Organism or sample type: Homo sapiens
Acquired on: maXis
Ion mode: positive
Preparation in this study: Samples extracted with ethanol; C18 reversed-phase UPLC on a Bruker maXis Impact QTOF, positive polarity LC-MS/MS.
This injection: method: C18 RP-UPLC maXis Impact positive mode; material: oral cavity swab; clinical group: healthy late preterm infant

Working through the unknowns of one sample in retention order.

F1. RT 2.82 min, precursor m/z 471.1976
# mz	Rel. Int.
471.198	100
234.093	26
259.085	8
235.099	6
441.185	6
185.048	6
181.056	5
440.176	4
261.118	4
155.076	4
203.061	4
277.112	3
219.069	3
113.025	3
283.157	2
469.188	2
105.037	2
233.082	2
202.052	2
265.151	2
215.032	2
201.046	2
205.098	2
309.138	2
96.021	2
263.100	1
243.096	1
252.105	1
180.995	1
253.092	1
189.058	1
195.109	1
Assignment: Precursor loses CH2O to 441.185. Fragments with one fitting formula: 113.025 C5H5O3+. No confident formula. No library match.

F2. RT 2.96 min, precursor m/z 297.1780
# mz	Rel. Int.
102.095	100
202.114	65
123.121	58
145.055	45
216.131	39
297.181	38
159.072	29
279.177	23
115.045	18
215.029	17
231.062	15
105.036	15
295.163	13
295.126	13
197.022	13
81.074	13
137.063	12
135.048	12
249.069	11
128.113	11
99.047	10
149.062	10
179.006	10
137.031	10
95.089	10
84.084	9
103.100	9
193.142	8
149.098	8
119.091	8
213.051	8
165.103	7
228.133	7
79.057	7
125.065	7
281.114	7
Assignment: Best ion formula, uncertain: C15H25N2O4+. A better scan would help confirm this. Some main peaks are unassigned, so the spectrum may be mixed.

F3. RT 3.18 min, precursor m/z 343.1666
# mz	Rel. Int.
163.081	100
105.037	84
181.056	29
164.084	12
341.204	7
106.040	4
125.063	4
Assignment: Best ion formula, uncertain: C19H23N2O4+. A better scan would help confirm this. Some main peaks are unassigned, so the spectrum may be mixed.

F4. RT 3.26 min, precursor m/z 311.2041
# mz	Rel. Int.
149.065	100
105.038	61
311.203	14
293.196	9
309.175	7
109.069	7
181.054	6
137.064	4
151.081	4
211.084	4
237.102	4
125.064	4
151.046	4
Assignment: Ranked ion formulas (unconfirmed): C18H31O2S+ (51% of fragment height). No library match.

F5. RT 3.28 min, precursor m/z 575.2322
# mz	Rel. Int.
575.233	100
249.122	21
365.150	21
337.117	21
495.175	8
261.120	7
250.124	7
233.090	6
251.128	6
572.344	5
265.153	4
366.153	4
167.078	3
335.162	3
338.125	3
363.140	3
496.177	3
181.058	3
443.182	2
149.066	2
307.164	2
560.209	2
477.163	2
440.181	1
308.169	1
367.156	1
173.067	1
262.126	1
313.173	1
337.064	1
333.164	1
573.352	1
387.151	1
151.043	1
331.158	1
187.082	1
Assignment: Best ion formula, uncertain: C31H36NaO9+. A better scan would help confirm this.

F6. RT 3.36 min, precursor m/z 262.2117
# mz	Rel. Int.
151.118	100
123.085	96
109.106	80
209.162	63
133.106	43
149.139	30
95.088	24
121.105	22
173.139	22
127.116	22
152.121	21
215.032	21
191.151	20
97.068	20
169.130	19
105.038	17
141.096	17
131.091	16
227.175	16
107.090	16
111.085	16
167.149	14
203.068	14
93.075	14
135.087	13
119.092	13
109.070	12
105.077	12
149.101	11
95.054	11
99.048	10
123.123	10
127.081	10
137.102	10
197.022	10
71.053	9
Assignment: Precursor loses H2O + NH3 to 227.175. No confident formula. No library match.

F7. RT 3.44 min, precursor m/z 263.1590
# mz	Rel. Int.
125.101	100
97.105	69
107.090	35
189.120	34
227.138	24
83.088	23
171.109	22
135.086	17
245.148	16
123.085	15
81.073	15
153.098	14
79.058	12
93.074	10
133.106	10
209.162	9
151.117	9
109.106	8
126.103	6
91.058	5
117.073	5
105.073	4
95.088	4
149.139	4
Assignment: Best ion formula, uncertain: C14H24NaO3+. The call may need more than this one scan. Some main peaks are unassigned, so the spectrum may be mixed.

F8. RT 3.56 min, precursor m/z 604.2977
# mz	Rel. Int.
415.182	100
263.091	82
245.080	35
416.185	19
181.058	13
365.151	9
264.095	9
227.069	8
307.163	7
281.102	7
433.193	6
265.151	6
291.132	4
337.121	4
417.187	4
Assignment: Ranked ion formulas (unconfirmed): C28H46NO13+ (94% of fragment height). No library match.

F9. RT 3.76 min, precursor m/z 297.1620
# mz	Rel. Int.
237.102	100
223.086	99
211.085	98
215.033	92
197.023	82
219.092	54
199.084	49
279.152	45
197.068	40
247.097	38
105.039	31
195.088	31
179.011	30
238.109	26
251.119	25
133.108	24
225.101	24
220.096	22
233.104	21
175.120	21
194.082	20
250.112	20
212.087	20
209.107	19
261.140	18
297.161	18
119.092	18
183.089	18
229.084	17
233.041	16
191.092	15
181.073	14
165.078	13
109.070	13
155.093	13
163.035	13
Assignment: Ion C18H21N2O2+, likely [M+H]+ of C18H20N2O2; structure open. (p = 0.74).
Assigned peaks: 297.161: precursor; 279.152: C18H19N2O+; 261.140: C18H17N2+; 251.119: C16H15N2O+; 237.102: C15H13N2O+; 225.101: C14H13N2O+; 223.086: C14H11N2O+; 219.092: C15H11N2+; 211.085: C13H11N2O+; 209.107: C14H13N2+

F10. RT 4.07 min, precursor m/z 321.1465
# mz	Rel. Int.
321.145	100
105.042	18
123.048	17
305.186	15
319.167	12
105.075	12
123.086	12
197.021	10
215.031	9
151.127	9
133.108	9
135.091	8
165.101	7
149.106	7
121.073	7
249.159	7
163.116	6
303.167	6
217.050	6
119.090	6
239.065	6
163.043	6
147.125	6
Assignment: Best ion formula, uncertain: C16H26KO4+. Another ion of the same compound would help confirm this.

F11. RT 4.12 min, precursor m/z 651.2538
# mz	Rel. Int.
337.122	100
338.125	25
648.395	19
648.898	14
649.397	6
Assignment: Ranked ion formulas (unconfirmed): C28H43O17+ (67% of fragment height). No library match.

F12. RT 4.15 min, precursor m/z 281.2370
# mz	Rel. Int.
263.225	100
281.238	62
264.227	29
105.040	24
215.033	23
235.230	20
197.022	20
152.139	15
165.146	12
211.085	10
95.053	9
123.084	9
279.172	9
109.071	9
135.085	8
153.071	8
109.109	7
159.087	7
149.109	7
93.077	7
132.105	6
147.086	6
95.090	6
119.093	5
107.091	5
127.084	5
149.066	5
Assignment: Precursor loses H2O to 263.225, CH2O2 to 235.230. No confident formula. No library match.

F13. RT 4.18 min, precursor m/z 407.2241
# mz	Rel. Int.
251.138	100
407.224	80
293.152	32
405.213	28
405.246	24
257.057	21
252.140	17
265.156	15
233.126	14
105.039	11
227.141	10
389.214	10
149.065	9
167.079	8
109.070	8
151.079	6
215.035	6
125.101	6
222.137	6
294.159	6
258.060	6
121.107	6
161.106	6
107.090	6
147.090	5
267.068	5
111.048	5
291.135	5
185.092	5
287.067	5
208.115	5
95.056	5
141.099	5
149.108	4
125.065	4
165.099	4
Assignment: Ion C18H32N4NaO5+, likely [M+Na]+ of C18H32N4O5; structure open. Another ion of the same compound would help confirm this. (p = 0.79).
Assigned peaks: 407.224: precursor; 389.214: C18H30N4NaO4+; 293.152: C15H21N2O4+; 267.068: C8H12N4NaO5+; 161.106: C8H14N2Na+; 149.108: C9H13N2+; 141.099: C5H14N2NaO+

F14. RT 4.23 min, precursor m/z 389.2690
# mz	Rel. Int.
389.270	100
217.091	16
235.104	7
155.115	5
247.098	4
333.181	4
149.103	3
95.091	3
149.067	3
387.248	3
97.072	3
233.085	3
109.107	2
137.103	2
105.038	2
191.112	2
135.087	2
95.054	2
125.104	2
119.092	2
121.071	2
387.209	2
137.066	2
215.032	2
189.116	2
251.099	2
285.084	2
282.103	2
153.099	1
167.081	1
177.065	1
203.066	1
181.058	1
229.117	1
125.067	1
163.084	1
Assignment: Ion formula C24H37O4+; adduct and structure open. A better scan would help confirm this.

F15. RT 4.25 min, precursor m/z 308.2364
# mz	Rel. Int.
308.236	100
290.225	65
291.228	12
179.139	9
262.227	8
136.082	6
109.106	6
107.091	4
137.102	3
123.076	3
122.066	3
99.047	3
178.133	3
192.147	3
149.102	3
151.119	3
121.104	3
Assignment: Precursor loses H2O to 290.225. Ranked ion formulas (unconfirmed): C17H30N3O2+ (38% of fragment height). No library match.

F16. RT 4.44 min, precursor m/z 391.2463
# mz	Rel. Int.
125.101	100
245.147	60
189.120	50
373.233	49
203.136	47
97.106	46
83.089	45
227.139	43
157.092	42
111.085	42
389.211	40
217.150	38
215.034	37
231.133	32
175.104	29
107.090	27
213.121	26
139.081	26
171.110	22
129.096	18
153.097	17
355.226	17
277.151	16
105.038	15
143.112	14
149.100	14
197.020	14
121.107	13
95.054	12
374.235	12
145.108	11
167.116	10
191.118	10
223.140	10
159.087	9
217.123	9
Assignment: Best ion formula, uncertain: C21H36NaO5+. Another ion of the same compound would help confirm this. Some main peaks are unassigned, so the spectrum may be mixed.
